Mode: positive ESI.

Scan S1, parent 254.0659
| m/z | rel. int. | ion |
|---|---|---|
| 84.0809 | 16 |  |
| 87.0441 | 14 | C4H7O2+ |
| 118.0652 | 32 | C8H8N+ |
| 120.0807 | 29 | C8H10N+ |
| 137.0458 | 88 |  |
| 140.0819 | 13 |  |
| 153.0658 | 30 |  |
| 161.0712 | 21 |  |
| 162.0551 | 14 | C9H8NO2+ (loss of C2H4O4) |
| 168.0656 | 14 | C8H10NO3+ (loss of C3H2O3) |
| 172.0392 | 15 | C10H6NO2+ (loss of CH6O4) |
| 207.0764 | 20 |  |
| 208.0607 | 100 | C10H10NO4+ (loss of CH2O2) |
| 254.0658 | 98 | C11H12NO6+ (precursor) |
Ion C11H12NO6+, likely [M+H]+ of C11H11NO6; structure open. Confidence 0.88. tR 0.4 min.

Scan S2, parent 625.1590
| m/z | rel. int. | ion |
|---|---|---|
| 81.0339 | 10 | C5H5O+ |
| 112.0507 | 8 |  |
| 126.0549 | 6 |  |
| 136.0611 | 9 |  |
| 138.0548 | 8 |  |
| 152.0567 | 7 |  |
| 155.0314 | 16 | C5H8NaO4+ |
| 287.0732 | 73 | C10H16NaO8+ |
| 288.0772 | 7 |  |
| 305.0825 | 5 | C19H13O4+ |
| 419.1164 | 100 |  |
| 437.1283 | 9 |  |
| 493.1170 | 5 | C17H26NaO15+ |
| 625.1572 | 36 | C22H34NaO19+ (precursor) |
Ion C22H34NaO19+, likely [M+Na]+ of C22H34O19; structure open. Likely class: Organooxygen compounds. Confidence 0.79. tR 0.4 min.
Structure candidates for C22H34O19 [M+Na]+, most likely first: Ribocitrin, O=C(O)CCC(CC(=O)O)(OC1OC(CO)C(OC2OC(CO)C(O)C2OC2OC(CO)C(O)C2O)C1O)C(=O)O: 0.46 | O=C(O)CCC(CC(=O)O)(OC1OC(CO)C(OC2OC(CO)C(O)C2O)C1OC1OC(CO)C(O)C1O)C(=O)O: 0.18 | something else: 0.36

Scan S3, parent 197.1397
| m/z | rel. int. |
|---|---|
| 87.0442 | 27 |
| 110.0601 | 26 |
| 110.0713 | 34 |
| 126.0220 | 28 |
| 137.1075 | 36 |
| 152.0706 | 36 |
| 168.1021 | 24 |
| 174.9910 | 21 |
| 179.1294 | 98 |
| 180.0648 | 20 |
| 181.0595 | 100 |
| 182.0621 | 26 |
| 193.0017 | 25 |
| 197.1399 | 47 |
Composition C9H17N4O+; not identified further. This scan alone may not settle the call. tR 0.4 min.

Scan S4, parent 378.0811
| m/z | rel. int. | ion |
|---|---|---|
| 70.0655 | 4 | C4H8N+ |
| 84.0446 | 4 | C4H6NO+ |
| 84.0810 | 8 | C5H10N+ |
| 86.0966 | 5 | C5H12N+ |
| 97.0284 | 14 | C5H5O2+ |
| 125.0709 | 12 | C6H9N2O+ |
| 126.0550 | 5 | C6H8NO2+ |
| 130.0865 | 4 | C6H12NO2+ |
| 152.0569 | 100 | C5H6N5O+ |
| 211.1075 | 12 | C10H15N2O3+ |
[M+H]+ of C11H16N5O8P; a weak lead is COCC1OC(n2cnc3c(=O)[nH]c(N)nc32)C(O)C1OP(=O)(O)O or something close to it. Confidence 0.50. tR 0.4 min.

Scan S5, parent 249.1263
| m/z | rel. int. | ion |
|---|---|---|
| 70.0655 | 5 | C4H8N+ |
| 72.0811 | 13 | C4H10N+ |
| 84.0444 | 5 | C4H6NO+ |
| 84.0810 | 7 | C5H10N+ |
| 100.0757 | 100 | C5H10NO+ |
| 126.0550 | 9 | C6H8NO2+ |
| 155.1180 | 5 | C8H15N2O+ (loss of C2H6O2S) |
| 222.0444 | 7 |  |
| 240.0550 | 4 |  |
| 249.1256 | 15 | C10H21N2O3S+ (precursor) |
Ion C10H21N2O3S+, likely [M+H]+ of C10H20N2O3S; structure open. Confidence 0.76. tR 0.5 min.

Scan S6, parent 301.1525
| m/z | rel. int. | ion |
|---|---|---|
| 70.0655 | 98 | C4H8N+ |
| 72.0810 | 31 | C4H10N+ |
| 84.0446 | 15 | C4H6NO+ |
| 84.0809 | 50 | C5H10N+ |
| 86.0966 | 55 | C5H12N+ |
| 88.0394 | 7 | C3H6NO2+ |
| 114.0662 | 100 |  |
| 116.0709 | 11 |  |
| 129.1024 | 17 | C6H13N2O+ |
| 130.0862 | 12 | C6H12NO2+ |
| 132.0768 | 18 |  |
| 187.1078 | 73 | C8H15N2O3+ |
| 188.1102 | 10 |  |
| 282.1344 | 7 |  |
Ion formula probably C15H22N2NaO3+. This spectrum alone may not be enough to confirm it. Confidence 0.67. tR 0.5 min.
Structure candidates for C15H22N2O3 [M+Na]+, most likely first: H-Leu-Phe-OH, CC(C)CC(N)C(=O)NC(Cc1ccccc1)C(=O)O: 0.04 | H-Ile-Phe, CCC(C)C(N)C(=O)NC(Cc1ccccc1)C(=O)O: 0.03 | Phenylalanylisoleucine, CCC(C)C(NC(=O)C(N)Cc1ccccc1)C(=O)O: 0.03 | something else: 0.90

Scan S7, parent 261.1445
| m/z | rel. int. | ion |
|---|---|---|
| 60.0447 | 10 | C2H6NO+ |
| 70.0656 | 8 | C4H8N+ |
| 84.0810 | 12 | C5H10N+ |
| 86.0965 | 100 | C5H12N+ |
| 102.0550 | 7 | C4H8NO2+ |
| 132.1022 | 36 | C6H14NO2+ |
| 145.0767 | 10 | C9H9N2+ |
| 146.1181 | 22 | C7H16NO2+ |
| 161.1327 | 27 |  |
| 170.0603 | 30 |  |
| 188.0707 | 45 |  |
| 201.1237 | 11 | C9H17N2O3+ (loss of C2H4O2) |
| 207.1378 | 11 |  |
| 237.9081 | 28 |  |
Ion C11H21N2O5+, likely [M+H]+ of C11H20N2O5; structure open. Likely class: Carboxylic acids and derivatives. Confidence 0.88. tR 1.9 min.

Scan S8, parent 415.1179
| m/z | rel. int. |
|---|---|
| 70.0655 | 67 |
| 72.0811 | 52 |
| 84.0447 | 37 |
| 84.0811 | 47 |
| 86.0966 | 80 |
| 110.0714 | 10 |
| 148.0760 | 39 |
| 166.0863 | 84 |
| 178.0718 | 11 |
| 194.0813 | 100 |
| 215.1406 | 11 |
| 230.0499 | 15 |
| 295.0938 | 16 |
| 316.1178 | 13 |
Low-mass fragments fit 86.0966 C5H12N+, 84.0811 C5H10N+, 84.0447 C4H6NO+, 72.0811 C4H10N+, 70.0655 C4H8N+. tR 2.1 min.

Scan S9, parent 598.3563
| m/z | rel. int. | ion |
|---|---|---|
| 70.0655 | 100 | C4H8N+ |
| 84.0446 | 8 | C4H6NO+ |
| 84.0809 | 17 | C5H10N+ |
| 86.0965 | 18 | C5H12N+ |
| 101.0711 | 18 | C4H9N2O+ |
| 110.0713 | 27 | C5H8N3+ |
| 127.0866 | 23 | C6H11N2O+ |
| 129.1025 | 10 | C6H13N2O+ |
| 147.1137 | 7 | C6H15N2O2+ |
| 155.0818 | 25 | C7H11N2O2+ |
| 183.1129 | 8 | C9H15N2O2+ |
| 187.1080 | 91 | C8H15N2O3+ |
| 244.1295 | 9 |  |
| 598.3592 | 9 | C27H48N7O8+ (precursor) |
Ion formula probably C27H48N7O8+. This spectrum alone may not be enough to confirm it. Confidence 0.52. tR 2.4 min.

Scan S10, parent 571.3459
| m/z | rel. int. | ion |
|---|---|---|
| 70.0655 | 47 | C4H8N+ |
| 72.0812 | 11 | C4H10N+ |
| 74.0604 | 29 | C3H8NO+ |
| 84.0809 | 40 | C5H10N+ |
| 86.0966 | 100 | C5H12N+ |
| 102.0552 | 7 | C4H8NO2+ |
| 110.0707 | 8 | C5H8N3+ |
| 129.1021 | 41 | C6H13N2O+ |
| 130.0861 | 41 | C6H12NO2+ |
| 147.1127 | 28 | C6H15N2O2+ |
| 201.1228 | 8 | C9H17N2O3+ |
| 306.3185 | 7 |  |
| 312.1571 | 10 |  |
| 571.3456 | 32 | C26H47N6O8+ (precursor) |
Ion formula probably C26H47N6O8+. Confidence 0.76. tR 2.5 min.

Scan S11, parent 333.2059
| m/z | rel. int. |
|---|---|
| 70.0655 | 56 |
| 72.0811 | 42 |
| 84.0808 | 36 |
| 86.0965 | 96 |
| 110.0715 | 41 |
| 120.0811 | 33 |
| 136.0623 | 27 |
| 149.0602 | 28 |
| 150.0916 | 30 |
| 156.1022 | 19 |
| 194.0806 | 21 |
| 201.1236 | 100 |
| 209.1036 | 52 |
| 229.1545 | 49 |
Low-mass fragments fit 156.1022 C8H14NO2+, 120.0811 C8H10N+, 86.0965 C5H12N+, 84.0808 C5H10N+, 72.0811 C4H10N+, 70.0655 C4H8N+. tR 2.5 min.

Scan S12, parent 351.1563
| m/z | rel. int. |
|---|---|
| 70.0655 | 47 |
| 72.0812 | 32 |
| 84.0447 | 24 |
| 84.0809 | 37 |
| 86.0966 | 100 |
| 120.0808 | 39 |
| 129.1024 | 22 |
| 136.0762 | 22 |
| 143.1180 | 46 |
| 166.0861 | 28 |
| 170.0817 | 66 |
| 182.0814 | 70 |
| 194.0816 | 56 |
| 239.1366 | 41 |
Low-mass fragments fit 170.0817 C8H12NO3+, 136.0762 C8H10NO+, 129.1024 C6H13N2O+, 120.0808 C8H10N+, 86.0966 C5H12N+, 84.0809 C5H10N+, 84.0447 C4H6NO+, 72.0812 C4H10N+, 70.0655 C4H8N+. Tentative formulas, best first: C17H23N2O6+ (score 0.10, explains 97%). tR 2.5 min.

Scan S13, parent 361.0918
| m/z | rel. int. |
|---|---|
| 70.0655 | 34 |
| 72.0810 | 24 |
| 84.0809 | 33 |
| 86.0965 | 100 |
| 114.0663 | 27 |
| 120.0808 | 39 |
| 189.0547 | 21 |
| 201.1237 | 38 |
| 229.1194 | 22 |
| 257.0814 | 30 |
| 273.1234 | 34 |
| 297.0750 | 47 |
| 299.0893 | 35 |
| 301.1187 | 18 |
Precursor loses CH2O2 + H2O to 297.0750. Low-mass fragments fit 120.0808 C8H10N+, 86.0965 C5H12N+, 84.0809 C5H10N+, 72.0810 C4H10N+, 70.0655 C4H8N+. tR 2.8 min.

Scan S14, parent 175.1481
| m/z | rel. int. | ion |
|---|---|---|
| 106.9923 | 10 |  |
| 119.0855 | 100 | C9H11+ (loss of C4H8) |
| 125.0027 | 26 |  |
| 158.0030 | 5 |  |
| 175.1482 | 13 | C13H19+ (precursor) |
Ion formula probably C13H19+. Confidence 0.73. tR 3.0 min.

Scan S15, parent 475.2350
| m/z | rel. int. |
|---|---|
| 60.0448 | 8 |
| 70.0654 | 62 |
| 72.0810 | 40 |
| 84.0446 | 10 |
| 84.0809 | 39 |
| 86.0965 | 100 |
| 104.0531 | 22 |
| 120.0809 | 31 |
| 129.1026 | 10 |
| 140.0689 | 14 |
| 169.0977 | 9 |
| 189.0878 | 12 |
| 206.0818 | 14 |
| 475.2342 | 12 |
Low-mass fragments fit 129.1026 C6H13N2O+, 120.0809 C8H10N+, 86.0965 C5H12N+, 84.0809 C5H10N+, 84.0446 C4H6NO+, 72.0810 C4H10N+, 70.0654 C4H8N+, 60.0448 C2H6NO+. tR 3.0 min.

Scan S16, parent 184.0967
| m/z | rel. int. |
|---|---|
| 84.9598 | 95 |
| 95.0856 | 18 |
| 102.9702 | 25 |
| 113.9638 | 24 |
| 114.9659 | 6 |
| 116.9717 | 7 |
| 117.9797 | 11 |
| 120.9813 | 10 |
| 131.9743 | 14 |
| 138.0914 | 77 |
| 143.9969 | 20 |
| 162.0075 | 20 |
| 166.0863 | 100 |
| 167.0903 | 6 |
Composition C9H14NO3+; not identified further. This ion alone may not settle the call. Some main peaks are unassigned, so the spectrum may be mixed. tR 3.2 min.

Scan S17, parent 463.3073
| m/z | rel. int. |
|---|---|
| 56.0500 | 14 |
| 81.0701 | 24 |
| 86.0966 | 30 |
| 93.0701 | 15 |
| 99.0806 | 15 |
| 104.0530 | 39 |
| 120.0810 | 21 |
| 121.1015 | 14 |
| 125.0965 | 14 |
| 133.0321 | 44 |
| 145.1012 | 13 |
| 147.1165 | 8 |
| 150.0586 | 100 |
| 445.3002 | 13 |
Low-mass fragments fit 147.1165 C11H15+, 145.1012 C11H13+, 125.0965 C8H13O+, 121.1015 C9H13+, 120.0810 C8H10N+, 93.0701 C7H9+, 86.0966 C5H12N+, 81.0701 C6H9+, 56.0500 C3H6N+. tR 3.5 min.

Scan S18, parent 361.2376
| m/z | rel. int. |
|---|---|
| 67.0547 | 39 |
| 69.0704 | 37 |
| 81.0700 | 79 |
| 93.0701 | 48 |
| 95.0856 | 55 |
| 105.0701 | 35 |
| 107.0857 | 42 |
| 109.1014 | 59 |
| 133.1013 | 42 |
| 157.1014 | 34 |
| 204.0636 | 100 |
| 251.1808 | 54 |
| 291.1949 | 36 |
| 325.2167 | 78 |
Precursor loses 2 H2O to 325.2167. Low-mass fragments fit 157.1014 C12H13+, 133.1013 C10H13+, 109.1014 C8H13+, 107.0857 C8H11+, 105.0701 C8H9+, 95.0856 C7H11+, 93.0701 C7H9+, 81.0700 C6H9+, 69.0704 C5H9+, 67.0547 C5H7+. tR 3.5 min.

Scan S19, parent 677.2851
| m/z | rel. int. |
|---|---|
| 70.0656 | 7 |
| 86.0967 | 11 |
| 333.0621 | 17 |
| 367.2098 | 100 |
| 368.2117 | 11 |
Low-mass fragments fit 86.0967 C5H12N+, 70.0656 C4H8N+. tR 3.6 min.

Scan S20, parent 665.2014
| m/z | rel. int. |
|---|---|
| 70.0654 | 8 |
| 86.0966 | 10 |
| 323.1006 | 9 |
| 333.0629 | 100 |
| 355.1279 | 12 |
Low-mass fragments fit 86.0966 C5H12N+, 70.0654 C4H8N+. Tentative formulas, best first: C26H37N2O18+ (score 0.12, explains 85%). tR 3.6 min.

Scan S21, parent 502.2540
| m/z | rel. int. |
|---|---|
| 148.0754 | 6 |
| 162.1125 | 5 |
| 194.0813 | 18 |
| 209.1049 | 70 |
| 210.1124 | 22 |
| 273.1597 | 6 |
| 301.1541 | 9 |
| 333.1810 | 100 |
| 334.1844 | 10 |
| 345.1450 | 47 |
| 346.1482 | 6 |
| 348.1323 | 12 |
Tentative formulas, best first: C26H36N3O7+ (score 0.18, explains 91%). tR 3.7 min.

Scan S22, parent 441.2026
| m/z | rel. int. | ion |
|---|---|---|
| 72.0814 | 5 | C4H10N+ |
| 81.0702 | 5 | C6H9+ |
| 84.0809 | 5 | C5H10N+ |
| 93.0700 | 4 | C7H9+ |
| 119.0865 | 4 | C9H11+ |
| 145.0285 | 17 | C9H5O2+ |
| 149.0966 | 4 | C10H13O+ |
| 177.0548 | 100 | C10H9O3+ feruloyl acylium |
| 265.1544 | 21 | C14H21N2O3+ (*NCCCCNC(=O)C=Cc1ccc(O)c(OC)c1) |
| 351.2334 | 5 |  |
| 387.2537 | 14 |  |
Likely Diferuloyl putrescine, COc1cc(C=CC(=O)NCCCCNC(=O)C=Cc2ccc(O)c(OC)c2)ccc1O (C24H28N2O6, [M+H]+). Likely class: Cinnamic acids and derivatives. Confidence 0.78. tR 3.8 min.
Structure candidates for C24H28N2O6 [M+H]+, most likely first: Diferuloyl putrescine, COc1cc(C=CC(=O)NCCCCNC(=O)C=Cc2ccc(O)c(OC)c2)ccc1O: 0.78 | something else: 0.22

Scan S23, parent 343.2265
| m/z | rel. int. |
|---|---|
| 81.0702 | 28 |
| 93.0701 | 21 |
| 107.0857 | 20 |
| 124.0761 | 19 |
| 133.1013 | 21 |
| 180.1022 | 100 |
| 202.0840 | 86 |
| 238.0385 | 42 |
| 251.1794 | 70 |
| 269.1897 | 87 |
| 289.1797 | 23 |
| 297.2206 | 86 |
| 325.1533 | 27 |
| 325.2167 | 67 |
Precursor loses H2O to 325.2167, CH2O2 to 297.2206. Low-mass fragments fit 133.1013 C10H13+, 124.0761 C7H10NO+, 107.0857 C8H11+, 93.0701 C7H9+, 81.0702 C6H9+. tR 4.1 min.

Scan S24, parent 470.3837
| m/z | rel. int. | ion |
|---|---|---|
| 81.0701 | 26 | C6H9+ |
| 93.0701 | 21 | C7H9+ |
| 95.0856 | 26 | C7H11+ |
| 107.0857 | 32 | C8H11+ |
| 109.1012 | 23 | C8H13+ |
| 121.1013 | 19 | C9H13+ |
| 145.1008 | 29 | C11H13+ |
| 147.1173 | 24 | C11H15+ |
| 159.1169 | 19 | C12H15+ |
| 253.1954 | 21 | C19H25+ |
| 255.2101 | 20 | C19H27+ |
| 381.3158 | 100 | C27H41O+ (loss of H11NO4) |
| 399.3260 | 61 | C27H43O2+ (loss of H9NO3) |
| 417.3362 | 34 | C27H45O3+ (loss of 2 H2O + NH3) |
Ion formula probably C27H52NO5+. Confidence 0.55. tR 4.4 min.

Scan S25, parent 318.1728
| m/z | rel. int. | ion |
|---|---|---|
| 58.0657 | 6 | C3H8N+ |
| 91.0543 | 17 | C7H7+ |
| 95.0857 | 5 | C7H11+ |
| 212.1470 | 40 | C12H22NS+ |
| 226.2163 | 10 | C14H28NO+ (loss of CO3S) |
| 258.1521 | 100 | C13H24NO2S+ (loss of C2H4O2) |
| 259.1540 | 8 |  |
| 272.1678 | 25 | C14H26NO2S+ (loss of CH2O2) |
| 318.1741 | 29 | C15H28NO4S+ (precursor) |
Ion formula probably C15H28NO4S+. Confidence 0.79. tR 4.5 min.

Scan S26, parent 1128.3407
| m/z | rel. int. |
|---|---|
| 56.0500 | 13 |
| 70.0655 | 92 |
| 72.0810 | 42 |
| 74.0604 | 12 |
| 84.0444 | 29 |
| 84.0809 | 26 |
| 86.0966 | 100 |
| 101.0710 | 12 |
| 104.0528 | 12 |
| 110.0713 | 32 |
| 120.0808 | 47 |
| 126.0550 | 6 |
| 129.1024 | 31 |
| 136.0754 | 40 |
Low-mass fragments fit 129.1024 C6H13N2O+, 120.0808 C8H10N+, 110.0713 C5H8N3+, 101.0710 C4H9N2O+, 86.0966 C5H12N+, 84.0809 C5H10N+, 84.0444 C4H6NO+, 74.0604 C3H8NO+, 72.0810 C4H10N+, 70.0655 C4H8N+, 56.0500 C3H6N+. tR 4.5 min.

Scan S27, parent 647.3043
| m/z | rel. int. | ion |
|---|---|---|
| 56.0264 | 5 |  |
| 75.0953 | 5 |  |
| 86.0965 | 7 | C5H12N+ |
| 136.0757 | 6 | C8H10NO+ |
| 148.0754 | 31 | C9H10NO+ |
| 180.1020 | 100 | C10H14NO2+ |
| 181.1052 | 38 |  |
| 205.0984 | 8 |  |
| 295.1403 | 8 |  |
| 300.8758 | 7 |  |
| 313.1503 | 9 | C13H21N4O5+ |
| 315.1670 | 6 |  |
| 397.1762 | 7 |  |
Ion C33H44N4NaO8+, likely [M+Na]+ of C33H44N4O8; structure open. Likely class: Tetrapyrroles and derivatives. This ion alone may not settle the call. Confidence 0.86. tR 4.5 min.

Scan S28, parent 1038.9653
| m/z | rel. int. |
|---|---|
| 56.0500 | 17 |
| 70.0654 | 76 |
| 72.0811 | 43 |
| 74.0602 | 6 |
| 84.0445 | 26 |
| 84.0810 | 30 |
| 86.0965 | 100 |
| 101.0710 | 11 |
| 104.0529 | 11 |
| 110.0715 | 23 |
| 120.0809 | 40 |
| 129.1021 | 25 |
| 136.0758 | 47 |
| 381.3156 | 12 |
Low-mass fragments fit 120.0809 C8H10N+, 101.0710 C4H9N2O+, 86.0965 C5H12N+, 84.0810 C5H10N+, 84.0445 C4H6NO+, 74.0602 C3H8NO+, 72.0811 C4H10N+, 70.0654 C4H8N+, 56.0500 C3H6N+. tR 4.6 min.

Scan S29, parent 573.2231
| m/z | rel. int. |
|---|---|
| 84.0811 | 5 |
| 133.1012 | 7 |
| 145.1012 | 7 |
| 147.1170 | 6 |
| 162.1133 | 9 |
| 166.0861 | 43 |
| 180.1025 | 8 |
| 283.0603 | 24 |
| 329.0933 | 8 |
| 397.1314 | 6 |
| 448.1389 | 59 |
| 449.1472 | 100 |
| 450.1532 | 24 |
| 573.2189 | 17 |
Low-mass fragments fit 162.1133 C7H16NO3+, 147.1170 C11H15+, 145.1012 C11H13+, 133.1012 C10H13+, 84.0811 C5H10N+. Tentative formulas, best first: C32H33N2O8+ (score 0.12, explains 86%). tR 4.7 min.
